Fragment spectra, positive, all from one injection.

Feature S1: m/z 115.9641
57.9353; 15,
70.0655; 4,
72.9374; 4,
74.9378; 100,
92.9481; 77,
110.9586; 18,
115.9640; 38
Likely inorganic or metal-containing ion. Confidence 0.80. RT = 0.2 min

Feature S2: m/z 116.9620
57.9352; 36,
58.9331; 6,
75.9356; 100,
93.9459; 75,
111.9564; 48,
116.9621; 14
Likely inorganic or metal-containing ion. Confidence 0.80. RT = 0.3 min

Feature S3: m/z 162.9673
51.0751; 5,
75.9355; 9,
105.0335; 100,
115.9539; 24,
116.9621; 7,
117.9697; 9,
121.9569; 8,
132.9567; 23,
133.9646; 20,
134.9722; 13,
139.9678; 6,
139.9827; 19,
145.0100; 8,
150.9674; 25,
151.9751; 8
Likely inorganic or metal-containing ion. Confidence 0.80. RT = 0.3 min

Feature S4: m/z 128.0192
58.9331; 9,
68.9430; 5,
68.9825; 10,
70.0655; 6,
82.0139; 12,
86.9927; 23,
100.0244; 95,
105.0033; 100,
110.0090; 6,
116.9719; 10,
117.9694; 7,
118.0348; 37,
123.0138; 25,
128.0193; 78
Reads as magnesium adduct ion (MgC3H6NO3+). Confidence 0.73. RT = 0.3 min

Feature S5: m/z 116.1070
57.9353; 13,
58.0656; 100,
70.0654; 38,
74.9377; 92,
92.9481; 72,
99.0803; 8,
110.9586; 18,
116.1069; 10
Ion formula C6H14NO+; adduct and structure open. Much of the strong signal is not assigned to this ion. RT = 0.3 min

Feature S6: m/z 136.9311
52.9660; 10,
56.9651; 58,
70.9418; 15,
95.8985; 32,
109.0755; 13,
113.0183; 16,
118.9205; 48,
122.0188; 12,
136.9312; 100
Likely inorganic or metal-containing ion. Confidence 0.65. RT = 0.3 min

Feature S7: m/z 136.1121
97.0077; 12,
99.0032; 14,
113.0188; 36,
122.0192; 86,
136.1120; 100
Ion formula probably C9H14N+. RT = 0.3 min

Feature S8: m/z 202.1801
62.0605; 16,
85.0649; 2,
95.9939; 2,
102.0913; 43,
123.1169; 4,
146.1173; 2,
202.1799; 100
[M+H]+ of C11H23NO2, probably 4-Hydroxy-1-(2-hydroxyethyl)-2,2,6,6-tetramethylpiperidine, CC1(C)CC(O)CC(C)(C)N1CCO. Confidence 0.78. RT = 0.3 min.
Candidates for C11H23NO2 [M+H]+, with the chance of each: 4-Hydroxy-1-(2-hydroxyethyl)-2,2,6,6-tetramethylpiperidine, CC1(C)CC(O)CC(C)(C)N1CCO, p=78%; 1-(2-hydroxyethyl)-2,2,5,6-tetramethylpiperidin-4-ol, CC1C(O)CC(C)(C)N(CCO)C1C, p=4%; 1-(2-hydroxyethyl)-2,2,5,5-tetramethylpiperidin-4-ol, CC1(C)CN(CCO)C(C)(C)CC1O, p=4%; other, p=14%
Assigned peaks: 202.1799 = C11H24NO2+ (precursor); 146.1173 = C7H16NO2+ (loss of C4H8); 123.1169 = C9H15+ (loss of C2H9NO2); 102.0913 = C5H12NO+ (loss of C6H12O); 85.0649 = C5H9O+ (loss of C6H15NO); 62.0605 = C2H8NO+ (loss of C9H16O)

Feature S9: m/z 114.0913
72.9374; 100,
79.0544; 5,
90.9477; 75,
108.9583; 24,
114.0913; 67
Ion formula probably C6H12NO+. Much of the strong signal is not assigned to this ion. RT = 0.9 min

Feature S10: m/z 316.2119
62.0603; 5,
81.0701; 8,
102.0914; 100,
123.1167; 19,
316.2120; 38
Likely formula C16H29NO5 ([M+H]+, ion C16H30NO5+). Confidence 0.88. RT = 2.0 min.
Candidates for C16H29NO5 [M+H]+, with the chance of each: COC(=O)CCC(=O)OCCN1C(C)(C)CC(O)CC1(C)C, p=11%; CC1(C)CC(OC(=O)CCCC(=O)O)CC(C)(C)N1CCO (in silico), p=3%; COC(=O)CCC(=O)OC1CC(C)(C)N(CCO)C(C)(C)C1 (in silico), p=3%; other, p=83%
Assigned peaks: 316.2120 = C16H30NO5+ (precursor); 123.1167 = C9H15+ (loss of C7H15NO5); 102.0914 = C5H12NO+; 81.0701 = C6H9+; 62.0603 = C2H8NO+

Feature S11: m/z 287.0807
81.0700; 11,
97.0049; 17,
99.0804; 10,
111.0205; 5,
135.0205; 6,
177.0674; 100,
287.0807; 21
[M+H]+ of C9H20O6P2, probably CCC1(COP(C)(=O)OC)COP(C)(=O)OC1. Confidence 0.78. RT = 2.1 min.
Candidates for C9H20O6P2 [M+H]+, with the chance of each: CCC1(COP(C)(=O)OC)COP(C)(=O)OC1, p=78%; other, p=22%
Assigned peaks: 287.0807 = C9H21O6P2+ (precursor); 177.0674 = C7H14O3P+ (*CC1(CC)COP(C)(=O)OC1); 135.0205 = C4H8O3P+ (loss of C5H13O3P); 111.0205 = C2H8O3P+ (loss of C7H13O3P); 99.0804 = C6H11O+ (loss of C3H10O5P2); 97.0049 = CH6O3P+ (loss of C8H15O3P); 81.0700 = C6H9+

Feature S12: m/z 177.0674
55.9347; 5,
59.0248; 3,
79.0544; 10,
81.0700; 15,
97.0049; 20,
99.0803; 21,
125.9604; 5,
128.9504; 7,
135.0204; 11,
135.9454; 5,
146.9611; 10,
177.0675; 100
Ion formula C7H14O3P+; adduct and structure open. Possibly formed in the source. Confidence 0.95. RT = 2.1 min.
Assigned peaks: 177.0675 = C7H14O3P+ (precursor); 135.0204 = C4H8O3P+ (loss of C3H6); 97.0049 = CH6O3P+ (loss of C6H8); 81.0700 = C6H9+ (loss of CH5O3P); 79.0544 = C6H7+ (loss of CH7O3P)

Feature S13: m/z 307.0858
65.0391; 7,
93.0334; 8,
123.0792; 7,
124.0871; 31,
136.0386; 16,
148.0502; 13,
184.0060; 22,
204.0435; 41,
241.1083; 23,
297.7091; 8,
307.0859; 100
[M+H]+ of C13H14N4O3S, probably Cc1cc(C)nc(NS(=O)(=O)c2ccc(NC=O)cc2)n1. Likely class: Benzene and substituted derivatives. Confidence 0.72. RT = 2.4 min.
Candidates for C13H14N4O3S [M+H]+, with the chance of each: Cc1cc(C)nc(NS(=O)(=O)c2ccc(NC=O)cc2)n1, p=72%; other, p=28%
Assigned peaks: 307.0859 = C13H15N4O3S+ (precursor); 241.1083 = C13H13N4O+ (loss of H2O2S); 204.0435 = C6H10N3O3S+ (loss of C7H5N); 184.0060 = C7H6NO3S+ (*S(=O)(=O)c1ccc(NC=O)cc1); 148.0502 = C7H6N3O+ (loss of C6H9NO2S); 136.0386 = C7H6NO2+ (loss of C6H9N3OS); 124.0871 = C6H10N3+ (*Nc1nc(C)cc(C)n1); 123.0792 = C6H9N3+•; 93.0334 = C6H5O+; 65.0391 = C5H5+

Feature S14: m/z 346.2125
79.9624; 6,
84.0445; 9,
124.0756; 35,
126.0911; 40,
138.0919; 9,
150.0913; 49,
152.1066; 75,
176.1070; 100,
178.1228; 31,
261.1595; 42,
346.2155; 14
Ion formula probably C19H28N3O3+. Confidence 0.60. RT = 2.5 min.
Assigned peaks: 346.2155 = C19H28N3O3+ (precursor); 261.1595 = C15H21N2O2+ (loss of C4H7NO); 178.1228 = C11H16NO+ (loss of C8H12N2O2); 176.1070 = C11H14NO+ (loss of C8H14N2O2); 152.1066 = C9H14NO+ (loss of C10H14N2O2); 150.0913 = C9H12NO+ (loss of C10H16N2O2); 138.0919 = C8H12NO+; 126.0911 = C7H12NO+; 124.0756 = C7H10NO+; 84.0445 = C4H6NO+

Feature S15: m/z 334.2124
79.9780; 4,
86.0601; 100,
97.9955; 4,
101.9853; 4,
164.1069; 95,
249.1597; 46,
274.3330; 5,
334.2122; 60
Likely formula C18H27N3O3 ([M+H]+, ion C18H28N3O3+). Confidence 0.82. RT = 2.5 min.
Assigned peaks: 334.2122 = C18H28N3O3+ (precursor); 249.1597 = C14H21N2O2+ (loss of C4H7NO); 164.1069 = C10H14NO+ (loss of C8H14N2O2); 86.0601 = C4H8NO+

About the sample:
MS platform: Q Exactive
Method: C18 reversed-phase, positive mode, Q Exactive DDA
Run type: blank
Study: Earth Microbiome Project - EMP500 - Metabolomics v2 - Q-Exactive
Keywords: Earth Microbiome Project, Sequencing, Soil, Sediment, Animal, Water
